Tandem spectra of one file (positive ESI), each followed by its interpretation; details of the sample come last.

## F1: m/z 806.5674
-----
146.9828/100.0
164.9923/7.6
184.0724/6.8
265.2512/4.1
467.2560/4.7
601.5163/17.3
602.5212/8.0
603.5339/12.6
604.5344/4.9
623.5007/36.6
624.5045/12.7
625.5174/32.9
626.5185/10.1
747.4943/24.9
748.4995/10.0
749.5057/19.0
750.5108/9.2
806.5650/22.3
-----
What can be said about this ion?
Ion formula probably C44H82NNaO8P+. Likely class: Glycerophospholipids. Retention 9.5 min.
Assigned peaks: 146.9828 C2H5NaO4P+ | 164.9923 C2H7NaO5P+ | 265.2512 C16H34NaO+ | 747.4943 C41H73NaO8P+ | 806.5650 C44H82NNaO8P+ (precursor)

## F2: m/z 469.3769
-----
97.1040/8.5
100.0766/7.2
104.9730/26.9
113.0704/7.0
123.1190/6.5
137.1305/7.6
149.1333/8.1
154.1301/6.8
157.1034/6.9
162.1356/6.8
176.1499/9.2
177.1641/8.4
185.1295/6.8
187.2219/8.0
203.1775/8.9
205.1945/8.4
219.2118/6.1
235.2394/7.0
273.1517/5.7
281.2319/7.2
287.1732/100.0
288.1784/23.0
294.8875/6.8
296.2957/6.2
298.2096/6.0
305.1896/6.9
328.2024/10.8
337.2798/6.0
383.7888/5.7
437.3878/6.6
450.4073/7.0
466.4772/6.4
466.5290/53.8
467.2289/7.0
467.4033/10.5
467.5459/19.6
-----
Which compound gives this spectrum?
Ion formula probably C26H55NaO3P+. Retention 9.4 min.

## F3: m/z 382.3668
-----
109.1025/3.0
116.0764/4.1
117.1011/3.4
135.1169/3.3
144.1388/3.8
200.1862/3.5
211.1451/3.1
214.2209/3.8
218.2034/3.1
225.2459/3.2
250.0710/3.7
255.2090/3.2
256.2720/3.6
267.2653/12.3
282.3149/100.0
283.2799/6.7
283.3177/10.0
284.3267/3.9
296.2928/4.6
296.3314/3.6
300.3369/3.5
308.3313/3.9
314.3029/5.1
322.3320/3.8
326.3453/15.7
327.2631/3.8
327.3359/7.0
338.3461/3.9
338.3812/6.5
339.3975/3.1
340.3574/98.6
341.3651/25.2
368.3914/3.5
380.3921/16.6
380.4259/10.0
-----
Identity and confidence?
Likely formula C24H47NO2 ([M+H]+, ion C24H48NO2+). Retention 9.3 min.
Assigned peaks: 282.3149 C19H40N+ | 338.3812 C23H48N+ | 340.3574 C22H46NO+

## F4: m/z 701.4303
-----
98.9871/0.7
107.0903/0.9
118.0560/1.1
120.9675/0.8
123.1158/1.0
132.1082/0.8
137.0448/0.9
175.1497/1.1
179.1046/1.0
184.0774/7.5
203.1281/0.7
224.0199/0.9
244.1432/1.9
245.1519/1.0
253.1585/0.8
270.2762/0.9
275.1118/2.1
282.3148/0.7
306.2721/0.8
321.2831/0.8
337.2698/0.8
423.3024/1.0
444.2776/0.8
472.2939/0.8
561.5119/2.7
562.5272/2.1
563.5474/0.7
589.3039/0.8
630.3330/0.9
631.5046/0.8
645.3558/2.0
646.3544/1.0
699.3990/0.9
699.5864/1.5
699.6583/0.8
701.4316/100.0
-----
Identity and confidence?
Ion formula probably C42H63NaO5P+. This ion alone may not settle the call. Retention 9.6 min.

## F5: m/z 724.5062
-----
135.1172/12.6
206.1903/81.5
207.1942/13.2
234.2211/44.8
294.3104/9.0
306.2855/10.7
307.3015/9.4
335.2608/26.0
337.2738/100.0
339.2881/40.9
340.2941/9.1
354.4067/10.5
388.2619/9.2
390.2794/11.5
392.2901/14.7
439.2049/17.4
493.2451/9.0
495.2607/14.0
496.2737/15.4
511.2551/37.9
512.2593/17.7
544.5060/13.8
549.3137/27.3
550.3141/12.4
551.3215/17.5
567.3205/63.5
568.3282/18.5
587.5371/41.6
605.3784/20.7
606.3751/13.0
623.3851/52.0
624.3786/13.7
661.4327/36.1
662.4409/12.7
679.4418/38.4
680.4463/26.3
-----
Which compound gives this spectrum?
By mass alone: 135.1172 C10H15+. Formula: undetermined. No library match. Retention 9.2 min.

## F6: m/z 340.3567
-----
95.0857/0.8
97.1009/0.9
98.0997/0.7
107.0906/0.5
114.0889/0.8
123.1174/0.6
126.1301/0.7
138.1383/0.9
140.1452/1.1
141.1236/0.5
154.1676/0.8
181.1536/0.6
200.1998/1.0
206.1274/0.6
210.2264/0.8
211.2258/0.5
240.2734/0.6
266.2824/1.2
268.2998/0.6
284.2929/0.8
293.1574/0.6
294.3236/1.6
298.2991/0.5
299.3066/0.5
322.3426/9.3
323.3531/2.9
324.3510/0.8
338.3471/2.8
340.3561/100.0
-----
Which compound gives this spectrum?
Ion formula C22H46NO+; adduct and structure open. A better scan would help confirm this. Retention 9.4 min.

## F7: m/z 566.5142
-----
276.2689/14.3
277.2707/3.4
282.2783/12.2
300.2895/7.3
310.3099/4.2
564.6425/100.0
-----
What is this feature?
Ion formula probably C35H68NO4+. Much of the strong signal is not assigned to this ion. Retention 9.4 min.

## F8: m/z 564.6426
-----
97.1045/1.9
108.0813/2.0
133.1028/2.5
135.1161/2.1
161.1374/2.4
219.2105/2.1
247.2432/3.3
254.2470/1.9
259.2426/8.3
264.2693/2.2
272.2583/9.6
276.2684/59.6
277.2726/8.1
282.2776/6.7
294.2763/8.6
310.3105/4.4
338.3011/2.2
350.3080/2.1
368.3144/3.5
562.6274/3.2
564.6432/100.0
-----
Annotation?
Ion formula C39H82N+; adduct and structure open. Retention 9.4 min.

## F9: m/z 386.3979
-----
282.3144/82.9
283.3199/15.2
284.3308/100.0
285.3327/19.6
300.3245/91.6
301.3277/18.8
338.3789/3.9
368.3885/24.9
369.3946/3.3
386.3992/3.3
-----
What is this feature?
Ion formula probably C24H52NO2+. This ion alone may not settle the call. Retention 9.3 min.

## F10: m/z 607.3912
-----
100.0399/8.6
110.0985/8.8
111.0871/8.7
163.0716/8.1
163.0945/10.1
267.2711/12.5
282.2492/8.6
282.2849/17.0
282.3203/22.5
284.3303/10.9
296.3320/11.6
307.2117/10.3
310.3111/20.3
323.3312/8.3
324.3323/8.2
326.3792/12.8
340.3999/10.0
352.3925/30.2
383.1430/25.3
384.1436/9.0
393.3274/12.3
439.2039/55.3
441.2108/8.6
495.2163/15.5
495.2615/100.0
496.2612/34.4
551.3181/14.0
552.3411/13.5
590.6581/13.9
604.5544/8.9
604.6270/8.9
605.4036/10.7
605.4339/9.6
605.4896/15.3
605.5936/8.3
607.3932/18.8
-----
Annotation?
Ion formula probably C38H56O4P+. A better scan would help confirm this. Retention 9.6 min.

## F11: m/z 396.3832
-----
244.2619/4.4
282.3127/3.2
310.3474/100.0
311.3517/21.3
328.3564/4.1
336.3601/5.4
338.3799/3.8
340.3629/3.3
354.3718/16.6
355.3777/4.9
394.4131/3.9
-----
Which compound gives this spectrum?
Ion formula probably C25H50NO2+. A better scan would help confirm this. Retention 9.6 min.
Assigned peaks: 310.3474 C21H44N+ | 328.3564 C21H46NO+

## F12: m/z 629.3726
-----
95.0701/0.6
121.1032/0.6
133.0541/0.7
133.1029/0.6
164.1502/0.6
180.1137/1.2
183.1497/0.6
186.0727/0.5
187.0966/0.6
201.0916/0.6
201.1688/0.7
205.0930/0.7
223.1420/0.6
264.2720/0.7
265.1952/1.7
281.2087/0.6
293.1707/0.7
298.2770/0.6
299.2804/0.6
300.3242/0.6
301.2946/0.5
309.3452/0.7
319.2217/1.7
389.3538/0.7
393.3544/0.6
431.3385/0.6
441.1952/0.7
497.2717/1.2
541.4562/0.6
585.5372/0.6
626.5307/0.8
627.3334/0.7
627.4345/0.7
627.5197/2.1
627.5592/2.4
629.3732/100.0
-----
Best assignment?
Ion formula probably C38H55NaO4P+. This ion alone may not settle the call. Retention 9.5 min.

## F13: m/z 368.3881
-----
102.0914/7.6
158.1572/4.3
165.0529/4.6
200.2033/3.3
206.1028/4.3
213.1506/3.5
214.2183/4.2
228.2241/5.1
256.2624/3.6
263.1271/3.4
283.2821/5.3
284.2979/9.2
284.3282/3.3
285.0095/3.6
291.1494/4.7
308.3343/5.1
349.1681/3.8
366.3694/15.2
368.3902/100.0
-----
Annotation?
Ion formula probably C24H50NO+. Retention 9.4 min.

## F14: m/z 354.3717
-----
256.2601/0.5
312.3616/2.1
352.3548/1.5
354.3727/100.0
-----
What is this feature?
Ion formula probably C23H48NO+. A better scan would help confirm this. Retention 9.3 min.
Ranked candidates: N-undecyldodecanamide, CCCCCCCCCCCNC(=O)CCCCCCCCCCC as [M+H]+ 8% | didecyl-methyl-(2-oxoethyl)azanium, CCCCCCCCCC[N+](C)(CC=O)CCCCCCCCCC as [M]+ 3% | not listed 89%
Assigned peaks: 312.3616 C21H46N+ | 354.3727 C23H48NO+ (precursor)

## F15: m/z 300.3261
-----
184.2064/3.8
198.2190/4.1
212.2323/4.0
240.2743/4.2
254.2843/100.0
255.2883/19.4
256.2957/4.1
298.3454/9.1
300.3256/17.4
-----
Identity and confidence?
Mass differences fit C2H6O to 254.2843. Tentative formulas, best first: C19H42NO+ (score 0.30, explains 30%). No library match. Retention 9.4 min.

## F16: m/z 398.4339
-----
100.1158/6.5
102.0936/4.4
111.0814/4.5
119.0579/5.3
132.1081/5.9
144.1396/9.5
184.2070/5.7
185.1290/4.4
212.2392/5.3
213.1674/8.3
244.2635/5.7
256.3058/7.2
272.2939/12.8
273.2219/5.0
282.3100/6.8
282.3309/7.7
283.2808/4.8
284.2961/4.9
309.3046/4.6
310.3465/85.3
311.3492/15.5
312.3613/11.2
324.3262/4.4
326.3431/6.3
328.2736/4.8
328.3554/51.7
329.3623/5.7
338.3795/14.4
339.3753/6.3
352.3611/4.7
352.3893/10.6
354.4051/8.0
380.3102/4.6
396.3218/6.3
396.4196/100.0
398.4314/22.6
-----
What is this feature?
Ion formula C26H56NO+; adduct and structure open. A better scan would help confirm this. Retention 9.4 min.

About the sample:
Sample origin: Trachymyrmex septentrionalis fungus garden
Mass spectrometer: maXis
Extract: dichloromethane:methanol 2:1
Material: fungus garden
Method: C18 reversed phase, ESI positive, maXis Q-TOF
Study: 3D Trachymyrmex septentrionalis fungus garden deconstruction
